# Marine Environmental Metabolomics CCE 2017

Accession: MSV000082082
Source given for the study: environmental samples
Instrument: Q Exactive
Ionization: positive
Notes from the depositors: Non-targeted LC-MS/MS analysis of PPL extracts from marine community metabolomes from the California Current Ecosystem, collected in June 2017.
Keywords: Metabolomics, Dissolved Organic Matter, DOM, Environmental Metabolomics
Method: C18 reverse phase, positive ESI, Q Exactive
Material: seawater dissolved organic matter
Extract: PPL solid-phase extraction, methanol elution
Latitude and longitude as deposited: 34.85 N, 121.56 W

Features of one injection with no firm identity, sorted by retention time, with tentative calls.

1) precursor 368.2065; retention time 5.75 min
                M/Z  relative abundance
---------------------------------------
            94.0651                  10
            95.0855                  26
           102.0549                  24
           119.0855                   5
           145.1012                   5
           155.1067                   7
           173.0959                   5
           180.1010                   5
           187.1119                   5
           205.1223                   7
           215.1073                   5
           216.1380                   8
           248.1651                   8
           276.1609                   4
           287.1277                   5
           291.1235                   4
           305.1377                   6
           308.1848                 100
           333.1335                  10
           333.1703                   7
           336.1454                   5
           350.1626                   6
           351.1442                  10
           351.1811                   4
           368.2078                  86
Neutral losses: C2H4O2 to 308.1848. Fragment formulas: 308.1848 C17H26NO4+, 102.0549 C4H8NO2+, 95.0855 C7H11+. C19H30NO6+; most likely C19H29NO6 as [M+H]+. No structure assigned. Confidence 0.79.

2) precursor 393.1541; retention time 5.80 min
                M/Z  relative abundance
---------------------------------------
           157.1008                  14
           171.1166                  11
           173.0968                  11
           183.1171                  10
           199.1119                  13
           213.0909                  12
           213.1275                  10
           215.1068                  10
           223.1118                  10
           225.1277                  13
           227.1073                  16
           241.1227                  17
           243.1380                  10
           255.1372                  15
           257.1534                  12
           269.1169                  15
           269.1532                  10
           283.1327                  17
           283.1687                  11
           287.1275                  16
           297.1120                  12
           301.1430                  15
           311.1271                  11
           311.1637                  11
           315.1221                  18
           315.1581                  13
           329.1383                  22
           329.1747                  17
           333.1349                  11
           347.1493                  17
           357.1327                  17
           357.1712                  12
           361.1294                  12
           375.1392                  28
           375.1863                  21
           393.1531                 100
Neutral losses: 2 H2O to 357.1327, CH2O2 to 347.1493, CH2O2 + H2O to 329.1383, C6H12O6 to 213.0909. C20H25O8+; most likely C20H24O8 as [M+H]+. No structure assigned. Confidence 0.88.

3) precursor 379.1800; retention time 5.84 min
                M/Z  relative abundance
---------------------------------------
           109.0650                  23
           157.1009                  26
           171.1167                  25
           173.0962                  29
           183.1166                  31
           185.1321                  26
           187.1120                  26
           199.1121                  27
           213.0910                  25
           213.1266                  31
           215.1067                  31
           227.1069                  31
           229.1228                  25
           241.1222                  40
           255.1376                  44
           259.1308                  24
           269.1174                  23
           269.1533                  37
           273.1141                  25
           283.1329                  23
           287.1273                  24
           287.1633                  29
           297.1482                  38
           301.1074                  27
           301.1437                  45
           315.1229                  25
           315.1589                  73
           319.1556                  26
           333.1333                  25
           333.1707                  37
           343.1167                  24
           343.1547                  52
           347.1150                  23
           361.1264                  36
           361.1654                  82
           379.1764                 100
Probably not a sample metabolite as such: calcium adduct ion, CaC16H34NO4Cl+. Confidence 0.53.

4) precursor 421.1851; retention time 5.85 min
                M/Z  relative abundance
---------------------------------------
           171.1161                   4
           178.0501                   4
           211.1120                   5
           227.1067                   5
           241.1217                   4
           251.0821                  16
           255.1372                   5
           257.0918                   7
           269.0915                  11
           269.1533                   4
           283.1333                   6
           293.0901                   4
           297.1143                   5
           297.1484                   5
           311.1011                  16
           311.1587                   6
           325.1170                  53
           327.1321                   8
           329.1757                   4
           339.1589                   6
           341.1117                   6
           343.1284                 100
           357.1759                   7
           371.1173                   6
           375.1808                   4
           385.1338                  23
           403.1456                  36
Composition C22H29O8+; not identified further. A better scan would help confirm this. Some main peaks are unassigned, so the spectrum may be mixed.

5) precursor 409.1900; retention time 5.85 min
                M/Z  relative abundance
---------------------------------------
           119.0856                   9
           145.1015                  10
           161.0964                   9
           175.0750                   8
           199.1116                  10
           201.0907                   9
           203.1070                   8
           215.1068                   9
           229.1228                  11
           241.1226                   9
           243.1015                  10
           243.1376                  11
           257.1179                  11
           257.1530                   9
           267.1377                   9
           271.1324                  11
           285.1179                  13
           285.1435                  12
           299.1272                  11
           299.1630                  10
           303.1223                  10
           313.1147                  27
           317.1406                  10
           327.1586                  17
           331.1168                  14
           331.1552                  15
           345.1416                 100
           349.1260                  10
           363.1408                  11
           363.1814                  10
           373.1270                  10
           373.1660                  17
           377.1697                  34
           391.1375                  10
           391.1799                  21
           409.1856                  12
Probably not a sample metabolite as such: calcium adduct ion, CaC17H36NO5Cl+. A better scan would help confirm this. Confidence 0.69.

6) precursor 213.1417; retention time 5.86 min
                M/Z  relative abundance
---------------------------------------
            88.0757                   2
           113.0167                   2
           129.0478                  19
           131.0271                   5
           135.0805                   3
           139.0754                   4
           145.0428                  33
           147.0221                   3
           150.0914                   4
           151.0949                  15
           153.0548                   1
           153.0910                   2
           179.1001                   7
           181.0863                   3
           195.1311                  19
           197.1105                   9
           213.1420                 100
Neutral losses: H2O to 195.1311.

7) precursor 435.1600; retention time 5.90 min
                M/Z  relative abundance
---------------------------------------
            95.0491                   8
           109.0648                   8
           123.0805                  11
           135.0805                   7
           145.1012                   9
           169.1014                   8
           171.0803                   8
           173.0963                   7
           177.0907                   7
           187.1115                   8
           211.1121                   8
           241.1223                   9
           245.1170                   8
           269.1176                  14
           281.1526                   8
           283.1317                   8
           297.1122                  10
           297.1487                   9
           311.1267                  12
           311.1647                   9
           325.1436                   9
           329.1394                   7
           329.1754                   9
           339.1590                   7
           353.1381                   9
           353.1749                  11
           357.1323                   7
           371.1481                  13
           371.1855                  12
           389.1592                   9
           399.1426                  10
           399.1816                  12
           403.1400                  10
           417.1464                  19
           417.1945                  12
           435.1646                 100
Small ions: 169.1014 C13H13+, 145.1012 C11H13+, 123.0805 C8H11O+, 109.0648 C7H9O+, 95.0491 C6H7O+.

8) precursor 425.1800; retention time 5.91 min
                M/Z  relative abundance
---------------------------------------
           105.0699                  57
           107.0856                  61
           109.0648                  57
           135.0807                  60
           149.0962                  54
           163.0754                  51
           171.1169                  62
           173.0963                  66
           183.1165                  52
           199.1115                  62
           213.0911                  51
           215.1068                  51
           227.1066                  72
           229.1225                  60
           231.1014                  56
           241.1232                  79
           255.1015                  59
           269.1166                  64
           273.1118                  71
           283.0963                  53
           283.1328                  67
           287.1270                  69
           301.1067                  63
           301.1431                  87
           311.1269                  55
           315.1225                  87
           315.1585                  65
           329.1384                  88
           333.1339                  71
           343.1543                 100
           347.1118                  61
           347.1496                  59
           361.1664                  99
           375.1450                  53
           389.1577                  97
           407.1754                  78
Assigned ions: 343.1543 C20H23O5+, 329.1384 C19H21O5+, 315.1225 C18H19O5+, 301.1431 C18H21O4+, 241.1232 C16H17O2+, 227.1066 C15H15O2+. Ion formula probably C21H29O9+. Confidence 0.77.

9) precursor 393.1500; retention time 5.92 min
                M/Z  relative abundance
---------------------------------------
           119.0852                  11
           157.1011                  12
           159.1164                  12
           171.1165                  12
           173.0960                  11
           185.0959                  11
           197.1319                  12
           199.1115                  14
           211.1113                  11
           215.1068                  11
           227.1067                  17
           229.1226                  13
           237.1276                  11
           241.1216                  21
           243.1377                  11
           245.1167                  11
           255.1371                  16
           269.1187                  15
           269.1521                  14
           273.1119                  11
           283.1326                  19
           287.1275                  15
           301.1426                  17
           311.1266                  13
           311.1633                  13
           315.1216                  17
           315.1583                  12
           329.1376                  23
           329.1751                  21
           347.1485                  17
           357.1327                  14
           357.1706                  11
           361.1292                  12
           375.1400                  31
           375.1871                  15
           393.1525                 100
Probably not a sample metabolite as such: calcium adduct ion, CaC15H31NO6S+. Confidence 0.73.

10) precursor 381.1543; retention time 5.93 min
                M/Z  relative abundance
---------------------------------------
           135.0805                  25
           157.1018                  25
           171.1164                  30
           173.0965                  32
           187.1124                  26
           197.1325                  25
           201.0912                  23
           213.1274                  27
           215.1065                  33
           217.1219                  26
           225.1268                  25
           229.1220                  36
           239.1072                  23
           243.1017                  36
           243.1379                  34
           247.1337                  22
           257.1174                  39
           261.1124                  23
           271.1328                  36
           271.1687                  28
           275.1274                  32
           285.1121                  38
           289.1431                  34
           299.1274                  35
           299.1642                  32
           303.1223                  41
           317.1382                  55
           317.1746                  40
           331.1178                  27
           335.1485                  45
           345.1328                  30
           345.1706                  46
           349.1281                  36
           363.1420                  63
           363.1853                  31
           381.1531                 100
Neutral losses: CH4O to 349.1281, 2 H2O to 345.1328, CH2O2 to 335.1485, CH2O2 + H2O to 317.1382. Assigned ions: 335.1485 C18H23O6+, 317.1382 C18H21O5+, 303.1223 C17H19O5+, 285.1121 C17H17O4+, 257.1174 C16H17O3+, 229.1220 C15H17O2+. C19H25O8+; most likely C19H24O8 as [M+H]+. No structure assigned. Confidence 0.92.

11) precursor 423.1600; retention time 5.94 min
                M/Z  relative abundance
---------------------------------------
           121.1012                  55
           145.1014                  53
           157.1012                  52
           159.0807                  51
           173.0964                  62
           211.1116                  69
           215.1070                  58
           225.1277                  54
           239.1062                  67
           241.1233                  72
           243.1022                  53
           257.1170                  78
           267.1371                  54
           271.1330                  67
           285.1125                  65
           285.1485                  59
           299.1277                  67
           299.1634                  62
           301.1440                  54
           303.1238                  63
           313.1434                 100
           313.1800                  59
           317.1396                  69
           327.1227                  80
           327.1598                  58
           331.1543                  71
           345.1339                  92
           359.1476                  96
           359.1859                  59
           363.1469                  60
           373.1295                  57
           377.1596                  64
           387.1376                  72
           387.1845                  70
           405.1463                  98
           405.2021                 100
Probably not a sample metabolite as such: calcium adduct ion, CaC16H33NO7S+. Confidence 0.60.

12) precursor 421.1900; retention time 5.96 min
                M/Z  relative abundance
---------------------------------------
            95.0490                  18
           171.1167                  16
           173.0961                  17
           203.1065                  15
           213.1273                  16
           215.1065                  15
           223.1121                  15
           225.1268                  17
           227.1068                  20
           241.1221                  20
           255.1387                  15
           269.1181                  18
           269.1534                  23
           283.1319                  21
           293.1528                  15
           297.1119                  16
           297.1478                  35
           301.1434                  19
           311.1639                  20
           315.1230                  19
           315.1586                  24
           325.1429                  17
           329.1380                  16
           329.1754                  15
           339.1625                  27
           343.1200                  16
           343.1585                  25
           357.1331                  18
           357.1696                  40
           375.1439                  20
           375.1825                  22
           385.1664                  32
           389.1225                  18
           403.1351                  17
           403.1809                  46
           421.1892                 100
Probably not a sample metabolite as such: calcium adduct ion, CaC18H36NO5Cl+. Confidence 0.56.

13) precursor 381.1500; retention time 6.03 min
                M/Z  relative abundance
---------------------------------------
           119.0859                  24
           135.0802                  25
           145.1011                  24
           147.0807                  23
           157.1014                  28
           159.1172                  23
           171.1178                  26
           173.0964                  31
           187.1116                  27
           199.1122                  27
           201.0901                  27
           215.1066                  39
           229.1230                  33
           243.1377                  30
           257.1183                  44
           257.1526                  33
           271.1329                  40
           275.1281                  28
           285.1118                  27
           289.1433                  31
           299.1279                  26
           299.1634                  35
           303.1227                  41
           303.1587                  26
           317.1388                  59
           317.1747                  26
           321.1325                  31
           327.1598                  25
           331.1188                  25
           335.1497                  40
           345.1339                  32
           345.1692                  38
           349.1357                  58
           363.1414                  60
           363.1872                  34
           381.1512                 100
Probably not a sample metabolite as such: calcium adduct ion, CaC14H31NO6S+. Confidence 0.60.

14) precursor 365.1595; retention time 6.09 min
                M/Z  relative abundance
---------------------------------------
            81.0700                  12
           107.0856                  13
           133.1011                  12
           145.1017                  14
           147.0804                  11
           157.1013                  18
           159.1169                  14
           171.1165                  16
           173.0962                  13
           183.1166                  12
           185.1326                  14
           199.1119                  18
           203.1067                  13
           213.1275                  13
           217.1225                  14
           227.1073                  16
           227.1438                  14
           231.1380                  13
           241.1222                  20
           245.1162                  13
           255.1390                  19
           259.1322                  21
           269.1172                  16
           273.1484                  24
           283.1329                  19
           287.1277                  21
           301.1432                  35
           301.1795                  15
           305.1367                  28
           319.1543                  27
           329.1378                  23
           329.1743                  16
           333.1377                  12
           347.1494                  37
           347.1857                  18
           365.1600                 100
Neutral losses: H2O to 347.1494, 2 H2O to 329.1378, CH2O2 to 319.1543, CH2O2 + H2O to 301.1432. C19H25O7+; most likely C19H24O7 as [M+H]+. No structure assigned. Confidence 0.88.

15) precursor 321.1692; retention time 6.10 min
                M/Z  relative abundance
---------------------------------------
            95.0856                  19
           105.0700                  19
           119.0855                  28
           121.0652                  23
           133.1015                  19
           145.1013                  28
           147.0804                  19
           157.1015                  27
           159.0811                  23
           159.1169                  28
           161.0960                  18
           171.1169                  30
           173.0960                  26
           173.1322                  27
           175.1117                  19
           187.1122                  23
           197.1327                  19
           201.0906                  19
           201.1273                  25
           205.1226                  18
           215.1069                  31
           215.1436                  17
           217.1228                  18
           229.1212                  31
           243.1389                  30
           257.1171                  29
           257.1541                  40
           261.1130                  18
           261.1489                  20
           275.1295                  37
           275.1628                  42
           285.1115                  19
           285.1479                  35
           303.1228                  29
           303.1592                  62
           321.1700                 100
Neutral losses: H2O to 303.1592, 2 H2O to 285.1479, CH2O2 + H2O to 257.1541, C6H10O5 to 159.1169. C18H25O5+; most likely C18H24O5 as [M+H]+. No structure assigned. Confidence 0.88.
